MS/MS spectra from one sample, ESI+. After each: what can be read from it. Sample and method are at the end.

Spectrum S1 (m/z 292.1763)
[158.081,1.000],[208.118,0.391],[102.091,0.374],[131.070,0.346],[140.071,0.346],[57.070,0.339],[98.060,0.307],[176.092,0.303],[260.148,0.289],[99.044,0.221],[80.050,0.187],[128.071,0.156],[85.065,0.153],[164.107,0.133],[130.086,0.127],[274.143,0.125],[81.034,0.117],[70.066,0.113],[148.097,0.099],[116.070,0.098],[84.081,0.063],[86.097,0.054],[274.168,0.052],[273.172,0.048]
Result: Best ion formula, uncertain: C13H26NO6+. This ion alone may not settle the call. RT 136 s.
Peak formulas, by exact mass: 57.070 C4H9+; 70.066 C4H8N+; 80.050 C5H6N+; 81.034 C5H5O+; 84.081 C5H10N+; 85.065 C5H9O+; 86.097 C5H12N+; 98.060 C5H8NO+; 99.044 C5H7O2+; 102.091 C5H12NO+; 116.070 C5H10NO2+; 128.071 C6H10NO2+; 130.086 C6H12NO2+; 131.070 C6H11O3+; 140.071 C7H10NO2+; 148.097 C6H14NO3+; 158.081 C7H12NO3+; 164.107 C10H14NO+; 176.092 C7H14NO4+; 208.118 C8H18NO5+ (loss of C5H8O)

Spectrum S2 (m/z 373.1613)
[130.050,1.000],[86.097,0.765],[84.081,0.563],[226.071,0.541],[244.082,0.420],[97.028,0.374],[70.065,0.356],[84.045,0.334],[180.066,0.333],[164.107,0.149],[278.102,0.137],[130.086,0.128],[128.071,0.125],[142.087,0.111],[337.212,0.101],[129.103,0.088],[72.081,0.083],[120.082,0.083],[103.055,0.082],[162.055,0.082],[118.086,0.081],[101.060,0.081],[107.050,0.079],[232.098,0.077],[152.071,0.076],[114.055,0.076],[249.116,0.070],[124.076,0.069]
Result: Small ions: 164.107 C10H14NO+, 152.071 C8H10NO2+, 142.087 C7H12NO2+, 130.086 C6H12NO2+, 130.050 C5H8NO3+, 129.103 C6H13N2O+, 128.071 C6H10NO2+, 124.076 C7H10NO+, 118.086 C5H12NO2+, 114.055 C5H8NO2+, 107.050 C7H7O+, 103.055 C8H7+, 101.060 C5H9O2+, 97.028 C5H5O2+, 86.097 C5H12N+, 84.081 C5H10N+, 84.045 C4H6NO+, 72.081 C4H10N+, 70.065 C4H8N+. Commonly read as 86.097 (leucine or isoleucine immonium), 84.081 (lysine or pipecolate immonium), 84.045 (glutamate or glutamine fragment), though other structures fit. Formula candidates: C16H25N2O8+ (score 0.18, explains 94%); C17H29N2O3S2+ (score 0.09, explains 94%). RT 145 s.

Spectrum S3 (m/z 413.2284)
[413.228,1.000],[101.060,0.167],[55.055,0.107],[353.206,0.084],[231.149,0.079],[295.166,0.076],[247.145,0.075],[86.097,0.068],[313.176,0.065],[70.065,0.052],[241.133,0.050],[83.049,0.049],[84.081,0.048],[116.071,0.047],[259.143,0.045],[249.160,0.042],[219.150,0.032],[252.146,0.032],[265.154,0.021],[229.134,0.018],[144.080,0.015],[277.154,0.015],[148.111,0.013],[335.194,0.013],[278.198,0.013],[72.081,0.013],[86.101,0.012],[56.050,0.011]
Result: Small ions: 144.080 C10H10N+, 116.071 C5H10NO2+, 101.060 C5H9O2+, 86.097 C5H12N+, 84.081 C5H10N+, 83.049 C5H7O+, 72.081 C4H10N+, 70.065 C4H8N+, 56.050 C3H6N+, 55.055 C4H7+. Commonly read as 86.097 (leucine or isoleucine immonium), 84.081 (lysine or pipecolate immonium), 70.065 (proline immonium), though other structures fit. Formula candidates: C20H33N2O7+ (score 0.41, explains 88%). RT 149 s.

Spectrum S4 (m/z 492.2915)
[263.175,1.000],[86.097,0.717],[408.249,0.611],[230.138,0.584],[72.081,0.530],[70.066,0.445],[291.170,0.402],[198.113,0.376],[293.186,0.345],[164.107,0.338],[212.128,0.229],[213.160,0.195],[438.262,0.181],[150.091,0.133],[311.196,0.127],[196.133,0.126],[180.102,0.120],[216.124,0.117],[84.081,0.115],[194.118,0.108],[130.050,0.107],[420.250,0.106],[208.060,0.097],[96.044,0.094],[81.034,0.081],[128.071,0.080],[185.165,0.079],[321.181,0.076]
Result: C22H42N3O9+; most likely C22H41N3O9 as [M+H]+. No structure assigned. RT 146 s.
Chance of each structure for C22H41N3O9 [M+H]+: CC(C)CC(NC(=O)C(NCC(=O)C(O)C(O)C(O)CO)C(C)C)C(=O)NC(C(=O)O)C(C)C (in silico), p=12%; none of these, p=88%
Peak formulas, by exact mass: 70.066 C4H8N+; 72.081 C4H10N+; 81.034 C5H5O+; 84.081 C5H10N+; 86.097 C5H12N+; 96.044 C5H6NO+; 128.071 C6H10NO2+; 130.050 C5H8NO3+; 150.091 C9H12NO+; 164.107 C10H14NO+; 180.102 C10H14NO2+; 185.165 C10H21N2O+; 194.118 C11H16NO2+; 196.133 C11H18NO2+; 198.113 C10H16NO3+; 208.060 C10H10NO4+; 212.128 C11H18NO3+; 213.160 C11H21N2O2+; 216.124 C10H18NO4+; 230.138 C11H20NO4+; 263.175 C15H23N2O2+; 311.196 C16H27N2O4+; 408.249 C21H34N3O5+ (loss of CH8O4); 420.250 C22H34N3O5+ (loss of H8O4); 438.262 C22H36N3O6+ (loss of 3 H2O)

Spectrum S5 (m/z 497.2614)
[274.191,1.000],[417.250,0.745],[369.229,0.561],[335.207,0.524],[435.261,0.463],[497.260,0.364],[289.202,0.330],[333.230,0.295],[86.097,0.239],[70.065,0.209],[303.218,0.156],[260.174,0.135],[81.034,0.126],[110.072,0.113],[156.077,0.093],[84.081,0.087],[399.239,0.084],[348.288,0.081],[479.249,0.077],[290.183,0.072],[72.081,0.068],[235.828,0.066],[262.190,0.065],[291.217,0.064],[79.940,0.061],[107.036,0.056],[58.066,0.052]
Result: Small ions: 86.097 C5H12N+, 84.081 C5H10N+, 81.034 C5H5O+, 72.081 C4H10N+, 70.065 C4H8N+. Commonly read as 86.097 (leucine or isoleucine immonium), 70.065 (proline immonium), though other structures fit. Formula candidates: C23H37N4O8+ (score 0.09, explains 100%). RT 139 s.

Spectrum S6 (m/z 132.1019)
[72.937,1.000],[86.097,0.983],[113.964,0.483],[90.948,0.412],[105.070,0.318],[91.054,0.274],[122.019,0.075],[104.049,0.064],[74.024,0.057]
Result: C6H14NO2+; most likely C6H13NO2 as [M+H]+. No structure assigned. Some main peaks are unassigned, so the spectrum may be mixed. RT 143 s.

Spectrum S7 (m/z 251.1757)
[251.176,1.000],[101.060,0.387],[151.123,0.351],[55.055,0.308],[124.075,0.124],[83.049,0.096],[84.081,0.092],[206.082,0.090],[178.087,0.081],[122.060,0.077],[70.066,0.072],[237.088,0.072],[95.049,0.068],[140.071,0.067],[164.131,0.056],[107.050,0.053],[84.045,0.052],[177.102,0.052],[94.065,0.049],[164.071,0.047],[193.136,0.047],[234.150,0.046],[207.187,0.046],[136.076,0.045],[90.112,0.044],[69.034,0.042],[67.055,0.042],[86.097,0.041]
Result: Best ion formula, uncertain: C14H23N2O2+. RT 153 s.
Peak formulas, by exact mass: 55.055 C4H7+; 67.055 C5H7+; 69.034 C4H5O+; 70.066 C4H8N+; 83.049 C5H7O+; 84.045 C4H6NO+; 84.081 C5H10N+; 86.097 C5H12N+; 94.065 C6H8N+; 95.049 C6H7O+; 101.060 C5H9O2+; 107.050 C7H7O+; 122.060 C7H8NO+; 124.075 C7H10NO+; 136.076 C8H10NO+; 140.071 C7H10NO2+; 151.123 C9H15N2+; 164.071 C9H10NO2+ (loss of C5H13N); 164.131 C10H16N2+•; 177.102 C10H13N2O+ (loss of C4H10O); 178.087 C10H12NO2+ (loss of C4H11N); 234.150 C14H20NO2+ (loss of NH3); 251.176 precursor

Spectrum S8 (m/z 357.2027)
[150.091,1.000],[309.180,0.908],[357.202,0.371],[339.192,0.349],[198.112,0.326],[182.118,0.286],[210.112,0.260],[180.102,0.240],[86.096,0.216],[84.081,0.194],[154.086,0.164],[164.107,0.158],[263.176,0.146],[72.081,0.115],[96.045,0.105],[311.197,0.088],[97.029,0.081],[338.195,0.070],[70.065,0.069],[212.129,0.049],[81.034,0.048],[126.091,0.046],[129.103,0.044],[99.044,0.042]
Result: Best ion formula, uncertain: C17H29N2O6+. RT 158 s.
Peak formulas, by exact mass: 70.065 C4H8N+; 72.081 C4H10N+; 81.034 C5H5O+; 84.081 C5H10N+; 86.096 C5H12N+; 96.045 C5H6NO+; 97.029 C5H5O2+; 99.044 C5H7O2+; 126.091 C7H12NO+; 129.103 C6H13N2O+; 150.091 C9H12NO+; 154.086 C8H12NO2+; 164.107 C10H14NO+; 180.102 C10H14NO2+; 182.118 C10H16NO2+; 198.112 C10H16NO3+; 210.112 C11H16NO3+; 212.129 C11H18NO3+; 263.176 C15H23N2O2+ (loss of C2H6O4); 309.180 C16H25N2O4+ (loss of CH4O2); 311.197 C16H27N2O4+ (loss of CH2O2); 339.192 C17H27N2O5+ (loss of H2O); 357.202 precursor

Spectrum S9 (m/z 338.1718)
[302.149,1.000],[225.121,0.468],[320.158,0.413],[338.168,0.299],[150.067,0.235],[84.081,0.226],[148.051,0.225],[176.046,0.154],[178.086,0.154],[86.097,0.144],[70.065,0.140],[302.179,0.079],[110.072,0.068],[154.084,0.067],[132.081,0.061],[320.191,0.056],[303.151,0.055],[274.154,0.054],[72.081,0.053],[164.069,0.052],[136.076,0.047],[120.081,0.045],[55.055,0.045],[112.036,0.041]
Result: Best ion formula, uncertain: C16H24N3O5+. A better scan would help confirm this. RT 157 s.
Peak formulas, by exact mass: 55.055 C4H7+; 70.065 C4H8N+; 72.081 C4H10N+; 84.081 C5H10N+; 86.097 C5H12N+; 110.072 C5H8N3+; 120.081 C8H10N+; 132.081 C9H10N+; 136.076 C8H10NO+; 148.051 C7H6N3O+; 150.067 C7H8N3O+; 176.046 C8H6N3O2+; 178.086 C10H12NO2+; 302.149 C16H20N3O3+ (loss of 2 H2O); 338.168 precursor

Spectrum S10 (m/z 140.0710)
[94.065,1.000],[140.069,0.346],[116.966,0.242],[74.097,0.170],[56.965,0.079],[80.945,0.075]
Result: C7H10NO2+; most likely C7H9NO2 as [M+H]+. No structure assigned. RT 140 s.
Chance of each structure for C7H9NO2 [M+H]+: 2-pyrrol-1-ylpropanoic acid, CC(C(=O)O)n1cccc1, p=12%; none of these, p=88%
Peak formulas, by exact mass: 94.065 C6H8N+ (loss of CH2O2)

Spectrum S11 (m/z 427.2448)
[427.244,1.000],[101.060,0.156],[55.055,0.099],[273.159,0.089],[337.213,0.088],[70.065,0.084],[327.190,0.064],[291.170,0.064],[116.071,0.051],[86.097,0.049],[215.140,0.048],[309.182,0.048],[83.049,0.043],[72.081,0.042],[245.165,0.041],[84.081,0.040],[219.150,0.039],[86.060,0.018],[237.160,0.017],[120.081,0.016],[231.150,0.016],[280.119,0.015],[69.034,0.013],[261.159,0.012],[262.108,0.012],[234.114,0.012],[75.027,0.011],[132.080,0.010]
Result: Small ions: 120.081 C8H10N+, 116.071 C5H10NO2+, 101.060 C5H9O2+, 86.097 C5H12N+, 86.060 C4H8NO+, 84.081 C5H10N+, 83.049 C5H7O+, 72.081 C4H10N+, 70.065 C4H8N+, 69.034 C4H5O+, 55.055 C4H7+. Commonly read as 86.097 (leucine or isoleucine immonium), 84.081 (lysine or pipecolate immonium), 70.065 (proline immonium), though other structures fit. Formula candidates: C21H35N2O7+ (score 0.10, explains 93%). RT 153 s.

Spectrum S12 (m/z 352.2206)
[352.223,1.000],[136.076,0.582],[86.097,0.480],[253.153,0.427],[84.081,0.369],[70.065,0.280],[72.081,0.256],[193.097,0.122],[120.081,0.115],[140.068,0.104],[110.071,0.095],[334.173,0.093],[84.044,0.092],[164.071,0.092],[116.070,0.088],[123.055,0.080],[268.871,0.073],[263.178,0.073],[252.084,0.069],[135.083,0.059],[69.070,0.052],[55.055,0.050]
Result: Small ions: 136.076 C8H10NO+, 123.055 C6H7N2O+, 120.081 C8H10N+, 116.070 C5H10NO2+, 110.071 C5H8N3+, 86.097 C5H12N+, 84.081 C5H10N+, 84.044 C4H6NO+, 72.081 C4H10N+, 70.065 C4H8N+, 69.070 C5H9+, 55.055 C4H7+. Commonly read as 136.076 (tyrosine immonium), 120.081 (phenylalanine immonium), 110.071 (histidine immonium), though other structures fit. RT 147 s.

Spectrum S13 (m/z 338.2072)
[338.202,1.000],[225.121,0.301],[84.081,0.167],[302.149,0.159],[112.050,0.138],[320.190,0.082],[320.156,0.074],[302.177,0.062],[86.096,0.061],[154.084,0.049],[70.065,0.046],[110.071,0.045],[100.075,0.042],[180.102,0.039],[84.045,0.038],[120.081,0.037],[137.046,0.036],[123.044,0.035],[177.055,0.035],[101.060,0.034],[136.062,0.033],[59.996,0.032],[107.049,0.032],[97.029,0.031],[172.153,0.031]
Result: Small ions: 120.081 C8H10N+, 112.050 C4H6N3O+, 110.071 C5H8N3+, 107.049 C7H7O+, 101.060 C5H9O2+, 97.029 C5H5O2+, 86.096 C5H12N+, 84.081 C5H10N+, 84.045 C4H6NO+, 70.065 C4H8N+. Commonly read as 86.096 (leucine or isoleucine immonium), 84.081 (lysine or pipecolate immonium), 70.065 (proline immonium), though other structures fit. RT 159 s.

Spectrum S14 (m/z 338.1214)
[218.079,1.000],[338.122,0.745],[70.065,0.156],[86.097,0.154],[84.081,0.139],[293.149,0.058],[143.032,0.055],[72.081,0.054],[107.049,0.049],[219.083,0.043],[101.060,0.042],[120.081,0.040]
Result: Small ions: 86.097 C5H12N+, 84.081 C5H10N+, 72.081 C4H10N+, 70.065 C4H8N+. Commonly read as 86.097 (leucine or isoleucine immonium), 70.065 (proline immonium), though other structures fit. Formula candidates: C14H21NNaO7+ (score 0.11, explains 76%). RT 151 s.

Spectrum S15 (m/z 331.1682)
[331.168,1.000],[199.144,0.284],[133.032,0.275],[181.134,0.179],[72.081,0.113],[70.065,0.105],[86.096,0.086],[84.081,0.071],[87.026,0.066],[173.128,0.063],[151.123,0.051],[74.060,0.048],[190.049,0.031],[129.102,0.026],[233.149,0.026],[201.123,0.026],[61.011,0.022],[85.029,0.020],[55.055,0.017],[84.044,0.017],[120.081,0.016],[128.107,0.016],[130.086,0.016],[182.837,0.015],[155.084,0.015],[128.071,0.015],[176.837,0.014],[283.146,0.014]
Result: Best ion formula, uncertain: C15H27N2O4S+. RT 142 s.
Peak formulas, by exact mass: 55.055 C4H7+; 61.011 C2H5S+; 70.065 C4H8N+; 72.081 C4H10N+; 74.060 C3H8NO+; 84.044 C4H6NO+; 84.081 C5H10N+; 85.029 C4H5O2+; 86.096 C5H12N+; 87.026 C4H7S+; 120.081 C8H10N+; 128.071 C6H10NO2+; 128.107 C7H14NO+; 129.102 C6H13N2O+; 130.086 C6H12NO2+; 133.032 C5H9O2S+; 151.123 C9H15N2+; 173.128 C8H17N2O2+; 181.134 C10H17N2O+; 199.144 C10H19N2O2+; 201.123 C9H17N2O3+; 233.149 C10H21N2O4+ (loss of C5H6S); 331.168 precursor

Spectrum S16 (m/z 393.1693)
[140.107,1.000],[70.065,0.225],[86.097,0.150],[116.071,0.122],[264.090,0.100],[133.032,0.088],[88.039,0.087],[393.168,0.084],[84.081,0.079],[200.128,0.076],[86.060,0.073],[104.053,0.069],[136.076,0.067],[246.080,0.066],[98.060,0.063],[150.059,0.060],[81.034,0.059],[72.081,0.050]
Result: Small ions: 140.107 C8H14NO+, 136.076 C8H10NO+, 116.071 C5H10NO2+, 98.060 C5H8NO+, 88.039 C3H6NO2+, 86.097 C5H12N+, 86.060 C4H8NO+, 84.081 C5H10N+, 81.034 C5H5O+, 72.081 C4H10N+, 70.065 C4H8N+. Commonly read as 70.065 (proline immonium), though other structures fit. Formula candidates: C16H29N2O7S+ (score 0.27, explains 100%). RT 137 s.

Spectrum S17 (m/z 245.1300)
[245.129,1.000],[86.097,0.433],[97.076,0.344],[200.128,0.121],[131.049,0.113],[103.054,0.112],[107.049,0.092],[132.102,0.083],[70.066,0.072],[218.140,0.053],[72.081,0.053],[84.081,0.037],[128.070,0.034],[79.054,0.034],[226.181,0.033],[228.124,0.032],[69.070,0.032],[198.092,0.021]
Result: Small ions: 132.102 C6H14NO2+, 107.049 C7H7O+, 103.054 C8H7+, 97.076 C5H9N2+, 86.097 C5H12N+, 84.081 C5H10N+, 79.054 C6H7+, 72.081 C4H10N+, 70.066 C4H8N+, 69.070 C5H9+. Commonly read as 86.097 (leucine or isoleucine immonium), 70.066 (proline immonium), though other structures fit. RT 156 s.

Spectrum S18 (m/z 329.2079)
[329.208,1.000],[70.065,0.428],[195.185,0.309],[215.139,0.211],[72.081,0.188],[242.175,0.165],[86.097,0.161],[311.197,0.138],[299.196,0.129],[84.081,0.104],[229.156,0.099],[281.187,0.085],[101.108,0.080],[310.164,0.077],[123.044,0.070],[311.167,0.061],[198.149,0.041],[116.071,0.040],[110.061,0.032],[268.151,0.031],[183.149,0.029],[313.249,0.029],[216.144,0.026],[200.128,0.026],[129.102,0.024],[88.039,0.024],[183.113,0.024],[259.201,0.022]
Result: Losses from the precursor: H2O to 311.197. Formula candidates: C16H29N2O5+ (score 0.73, explains 89%). The first would be C16H28N2O5 as [M+H]+. If C16H29N2O5+: peaks explained: 311.197 C16H27N2O4+, 299.196 C15H27N2O4+, 281.187 C15H25N2O3+, 259.201 C13H27N2O3+, 242.175 C13H24NO3+, 229.156 C11H21N2O3+, 215.139 C10H19N2O3+, 200.128 C10H18NO3+, 198.149 C11H20NO2+, 195.185 C12H23N2+, 183.149 C10H19N2O+, 183.113 C9H15N2O2+, 129.102 C6H13N2O+, 123.044 C7H7O2+, 116.071 C5H10NO2+, 110.061 C6H8NO+, 101.108 C5H13N2+, 88.039 C3H6NO2+, 86.097 C5H12N+, 84.081 C5H10N+, 72.081 C4H10N+, 70.065 C4H8N+. RT 134 s.

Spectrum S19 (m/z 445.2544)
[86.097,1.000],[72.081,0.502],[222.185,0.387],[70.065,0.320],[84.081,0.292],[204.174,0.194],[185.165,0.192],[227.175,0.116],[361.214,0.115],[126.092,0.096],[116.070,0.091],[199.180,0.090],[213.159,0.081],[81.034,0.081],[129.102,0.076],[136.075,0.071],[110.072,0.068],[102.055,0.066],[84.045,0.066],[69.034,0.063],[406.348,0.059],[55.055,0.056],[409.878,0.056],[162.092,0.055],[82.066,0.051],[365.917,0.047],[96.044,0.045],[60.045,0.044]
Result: Formula candidates: C21H37N2O8+ (score 0.60, explains 97%). The first would be C21H36N2O8 as [M+H]+. If C21H37N2O8+: fragments: 361.214 C20H29N2O4+, 227.175 C12H23N2O2+, 222.185 C14H24NO+, 213.159 C11H21N2O2+, 204.174 C14H22N+, 199.180 C11H23N2O+, 185.165 C10H21N2O+, 162.092 C10H12NO+, 136.075 C8H10NO+, 129.102 C6H13N2O+, 126.092 C7H12NO+, 116.070 C5H10NO2+, 102.055 C4H8NO2+, 96.044 C5H6NO+, 86.097 C5H12N+, 84.081 C5H10N+, 84.045 C4H6NO+, 82.066 C5H8N+, 81.034 C5H5O+, 72.081 C4H10N+, 70.065 C4H8N+, 69.034 C4H5O+, 60.045 C2H6NO+, 55.055 C4H7+. RT 150 s.

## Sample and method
Organism or sample type: Mus musculus
MS platform: Q Exactive
Study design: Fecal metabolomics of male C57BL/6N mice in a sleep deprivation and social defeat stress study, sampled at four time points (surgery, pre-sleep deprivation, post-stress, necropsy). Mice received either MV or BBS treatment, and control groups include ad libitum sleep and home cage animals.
Sleep: sleep deprivation
Latitude and longitude as deposited: 42.06 N, 87.67 W
Treatment: MV
Extract: methanol-water (1:1)
Strain: C57BL/6N
Material: stool
Method: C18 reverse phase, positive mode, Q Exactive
Time: necropsy
Dataset: ONR Primary - Stool
